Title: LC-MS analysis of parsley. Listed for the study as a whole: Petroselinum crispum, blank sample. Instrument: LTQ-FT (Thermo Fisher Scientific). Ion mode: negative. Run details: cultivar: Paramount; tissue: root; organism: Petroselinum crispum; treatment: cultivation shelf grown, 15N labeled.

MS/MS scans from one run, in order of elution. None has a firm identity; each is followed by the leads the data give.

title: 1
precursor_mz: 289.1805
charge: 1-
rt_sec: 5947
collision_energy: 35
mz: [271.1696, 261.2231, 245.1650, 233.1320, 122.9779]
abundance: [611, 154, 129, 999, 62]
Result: Tentative composition C18H25O3-.

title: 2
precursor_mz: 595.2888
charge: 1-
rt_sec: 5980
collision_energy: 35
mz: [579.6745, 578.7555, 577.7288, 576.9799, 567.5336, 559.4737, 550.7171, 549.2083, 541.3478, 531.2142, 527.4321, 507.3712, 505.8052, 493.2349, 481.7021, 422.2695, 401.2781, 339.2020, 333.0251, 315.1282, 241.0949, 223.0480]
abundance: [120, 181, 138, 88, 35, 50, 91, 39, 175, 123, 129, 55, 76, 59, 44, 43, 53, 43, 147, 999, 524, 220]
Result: Tentative composition C27H48O12P-. This scan alone may not settle the call.

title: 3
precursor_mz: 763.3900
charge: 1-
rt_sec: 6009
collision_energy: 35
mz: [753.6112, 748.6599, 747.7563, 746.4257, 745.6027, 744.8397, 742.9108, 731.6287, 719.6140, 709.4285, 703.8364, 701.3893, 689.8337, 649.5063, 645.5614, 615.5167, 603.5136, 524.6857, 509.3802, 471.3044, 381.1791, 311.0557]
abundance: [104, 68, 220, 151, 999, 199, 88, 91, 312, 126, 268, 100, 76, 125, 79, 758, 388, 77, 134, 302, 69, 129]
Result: Tentative composition C40H59O14-. Some main peaks are unassigned, so the spectrum may be mixed.

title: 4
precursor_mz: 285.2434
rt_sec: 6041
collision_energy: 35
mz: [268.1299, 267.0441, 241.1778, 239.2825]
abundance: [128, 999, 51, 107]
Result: Tentative composition C17H33O3-. Some main peaks are unassigned, so the spectrum may be mixed.

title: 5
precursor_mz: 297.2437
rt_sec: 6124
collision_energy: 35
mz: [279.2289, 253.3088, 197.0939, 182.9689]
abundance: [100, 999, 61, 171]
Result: Tentative composition C18H33O3-. Some main peaks are unassigned, so the spectrum may be mixed.

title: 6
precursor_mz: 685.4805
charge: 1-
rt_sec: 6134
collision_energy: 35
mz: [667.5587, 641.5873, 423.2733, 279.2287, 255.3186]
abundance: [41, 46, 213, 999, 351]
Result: Tentative composition C38H70O8P-. Some main peaks are unassigned, so the spectrum may be mixed.

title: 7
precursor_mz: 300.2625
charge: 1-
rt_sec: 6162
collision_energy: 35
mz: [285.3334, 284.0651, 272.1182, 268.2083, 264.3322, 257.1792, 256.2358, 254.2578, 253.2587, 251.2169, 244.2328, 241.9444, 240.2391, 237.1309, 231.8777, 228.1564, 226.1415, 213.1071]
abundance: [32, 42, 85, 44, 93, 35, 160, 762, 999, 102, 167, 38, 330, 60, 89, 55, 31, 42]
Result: Tentative composition C18H35O3-. What was isolated is the M+1 isotope of that ion.

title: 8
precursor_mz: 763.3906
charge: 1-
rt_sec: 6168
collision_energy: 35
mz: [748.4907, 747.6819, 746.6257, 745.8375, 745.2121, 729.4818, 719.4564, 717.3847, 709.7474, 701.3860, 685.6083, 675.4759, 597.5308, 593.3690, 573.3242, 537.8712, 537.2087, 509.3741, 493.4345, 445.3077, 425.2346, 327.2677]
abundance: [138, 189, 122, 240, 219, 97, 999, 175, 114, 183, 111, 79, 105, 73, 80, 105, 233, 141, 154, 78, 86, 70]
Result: Tentative composition C40H59O14-. Some main peaks are unassigned, so the spectrum may be mixed.

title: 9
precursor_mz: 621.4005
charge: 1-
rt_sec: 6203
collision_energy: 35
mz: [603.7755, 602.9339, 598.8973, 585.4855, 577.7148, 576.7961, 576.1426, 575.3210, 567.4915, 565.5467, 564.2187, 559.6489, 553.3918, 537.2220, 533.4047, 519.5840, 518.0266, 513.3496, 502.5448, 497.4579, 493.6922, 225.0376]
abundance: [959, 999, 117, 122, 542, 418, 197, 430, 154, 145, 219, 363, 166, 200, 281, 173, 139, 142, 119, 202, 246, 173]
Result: Tentative composition C35H57O9-. Some main peaks are unassigned, so the spectrum may be mixed.

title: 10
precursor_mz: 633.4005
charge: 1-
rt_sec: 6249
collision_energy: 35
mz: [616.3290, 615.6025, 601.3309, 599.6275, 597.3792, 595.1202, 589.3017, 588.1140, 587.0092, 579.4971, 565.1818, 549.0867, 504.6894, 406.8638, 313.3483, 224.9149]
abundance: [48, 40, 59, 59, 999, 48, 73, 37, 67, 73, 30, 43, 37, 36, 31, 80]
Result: Tentative composition C36H57O9-. (p = 0.59).
Peaks: 597.3792 C36H53O7- loss of 2 H2O

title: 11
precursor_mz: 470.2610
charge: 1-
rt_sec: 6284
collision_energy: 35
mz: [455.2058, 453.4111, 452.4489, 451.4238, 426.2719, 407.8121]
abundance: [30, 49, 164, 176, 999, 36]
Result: Mass differences fit CO2 to 426.2719. Ranked ion formulas (unconfirmed): C20H40NO11- (score 0.27, explains 25%). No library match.

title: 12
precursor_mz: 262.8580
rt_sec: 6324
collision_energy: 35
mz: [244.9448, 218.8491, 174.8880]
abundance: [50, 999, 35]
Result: Reads as inorganic or metal-containing ion. (p = 0.65)
